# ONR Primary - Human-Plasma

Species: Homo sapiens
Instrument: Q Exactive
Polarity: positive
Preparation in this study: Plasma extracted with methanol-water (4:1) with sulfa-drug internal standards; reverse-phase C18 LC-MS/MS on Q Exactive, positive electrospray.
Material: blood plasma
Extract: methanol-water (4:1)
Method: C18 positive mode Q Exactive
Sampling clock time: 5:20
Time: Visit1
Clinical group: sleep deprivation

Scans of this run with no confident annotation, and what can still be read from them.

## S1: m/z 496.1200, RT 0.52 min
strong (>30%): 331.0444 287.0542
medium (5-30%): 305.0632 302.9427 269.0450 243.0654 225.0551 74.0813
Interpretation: Likely metal adduct ion.

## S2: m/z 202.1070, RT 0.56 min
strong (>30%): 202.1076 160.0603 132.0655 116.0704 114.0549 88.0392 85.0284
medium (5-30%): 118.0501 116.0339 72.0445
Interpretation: Best ion formula, uncertain: C9H16NO4+.
Peak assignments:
  m/z 202.1076 precursor
  m/z 160.0603 C6H10NO4+ loss of C3H6
  m/z 132.0655 C5H10NO3+ loss of C4H6O
  m/z 118.0501 C4H8NO3+ loss of C5H8O
  m/z 116.0704 C5H10NO2+ loss of C4H6O2
  m/z 116.0339 C4H6NO3+ loss of C5H10O
  m/z 114.0549 C5H8NO2+ loss of C4H8O2
  m/z 88.0392 C3H6NO2+ loss of C6H10O2
  m/z 85.0284 C4H5O2+ loss of C5H11NO2
  m/z 72.0445 C3H6NO+ loss of C6H10O3

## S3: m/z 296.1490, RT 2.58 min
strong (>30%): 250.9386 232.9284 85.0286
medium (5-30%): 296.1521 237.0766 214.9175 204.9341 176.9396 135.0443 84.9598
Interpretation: Best ion formula, uncertain: C15H22NO5+. Much of the strong signal is not assigned to this ion.
